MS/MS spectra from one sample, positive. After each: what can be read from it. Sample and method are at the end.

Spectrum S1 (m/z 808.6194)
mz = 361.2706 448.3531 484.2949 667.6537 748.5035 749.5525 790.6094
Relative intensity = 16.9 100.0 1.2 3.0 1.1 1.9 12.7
Precursor loses H2O to 790.6094. The ion is C47H87NO7P+. Likely class: Glycerophospholipids. This scan alone may not settle the call. Estimated probability 0.97. It comes off at 24.0 min.

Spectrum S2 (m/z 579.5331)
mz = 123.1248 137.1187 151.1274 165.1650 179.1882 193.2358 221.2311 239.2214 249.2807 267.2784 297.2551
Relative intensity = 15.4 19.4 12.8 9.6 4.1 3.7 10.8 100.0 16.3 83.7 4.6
The ion is C37H71O4+. This scan alone may not settle the call. It comes off at 24.1 min.

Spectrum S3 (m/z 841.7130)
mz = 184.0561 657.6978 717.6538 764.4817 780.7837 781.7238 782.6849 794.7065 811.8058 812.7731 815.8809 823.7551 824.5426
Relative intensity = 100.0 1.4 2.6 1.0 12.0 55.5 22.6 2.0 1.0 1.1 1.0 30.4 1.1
Tentative composition C49H98N2O6P+. This scan alone may not settle the call. Much of the strong signal is not assigned to this ion. It comes off at 24.3 min.

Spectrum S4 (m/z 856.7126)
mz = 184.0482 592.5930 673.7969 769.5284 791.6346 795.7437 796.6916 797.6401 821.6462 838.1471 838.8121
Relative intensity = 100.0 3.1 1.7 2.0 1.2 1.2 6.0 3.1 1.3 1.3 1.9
Tentative composition C50H99NO7P+. This scan alone may not settle the call. Estimated probability 0.78. It comes off at 24.6 min.

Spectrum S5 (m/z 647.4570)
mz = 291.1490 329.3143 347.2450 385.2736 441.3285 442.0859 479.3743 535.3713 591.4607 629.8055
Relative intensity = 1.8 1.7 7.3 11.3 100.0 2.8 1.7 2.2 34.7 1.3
[M+H]+ of C42H63O3P; best candidate, uncertain: Irgafos 168, CC(C)(C)c1ccc(OP(Oc2ccc(C(C)(C)C)cc2C(C)(C)C)Oc2ccc(C(C)(C)C)cc2C(C)(C)C)c(C(C)(C)C)c1. This scan alone may not settle the call. Estimated probability 0.56. It comes off at 24.6 min.
Candidates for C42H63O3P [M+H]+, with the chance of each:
Irgafos 168, CC(C)(C)c1ccc(OP(Oc2ccc(C(C)(C)C)cc2C(C)(C)C)Oc2ccc(C(C)(C)C)cc2C(C)(C)C)c(C(C)(C)C)c1 56%
other 44%

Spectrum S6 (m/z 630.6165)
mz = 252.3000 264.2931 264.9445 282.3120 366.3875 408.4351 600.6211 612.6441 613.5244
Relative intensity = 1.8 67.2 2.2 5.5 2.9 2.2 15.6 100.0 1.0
The ion is C42H80NO2+. This scan alone may not settle the call. Much of the strong signal is not assigned to this ion. It comes off at 24.3 min.

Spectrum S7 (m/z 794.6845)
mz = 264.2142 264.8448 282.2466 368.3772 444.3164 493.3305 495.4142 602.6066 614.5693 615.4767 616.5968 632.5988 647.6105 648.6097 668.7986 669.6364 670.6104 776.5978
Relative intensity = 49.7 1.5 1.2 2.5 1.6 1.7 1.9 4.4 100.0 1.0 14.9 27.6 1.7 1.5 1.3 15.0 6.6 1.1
C48H92NO7+; most likely C48H93NO8 as [M+H-H2O]+. No structure assigned. Likely class: Sphingolipids. This scan alone may not settle the call. Estimated probability 0.92. It comes off at 24.5 min.

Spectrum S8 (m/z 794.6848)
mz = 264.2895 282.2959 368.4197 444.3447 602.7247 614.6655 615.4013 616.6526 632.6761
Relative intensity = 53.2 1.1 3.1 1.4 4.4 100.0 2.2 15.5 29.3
Tentative composition C48H92NO7+. This scan alone may not settle the call. It comes off at 24.3 min.

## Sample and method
Organism: Homo sapiens
MS platform: LTQ Velos ETD
Sample: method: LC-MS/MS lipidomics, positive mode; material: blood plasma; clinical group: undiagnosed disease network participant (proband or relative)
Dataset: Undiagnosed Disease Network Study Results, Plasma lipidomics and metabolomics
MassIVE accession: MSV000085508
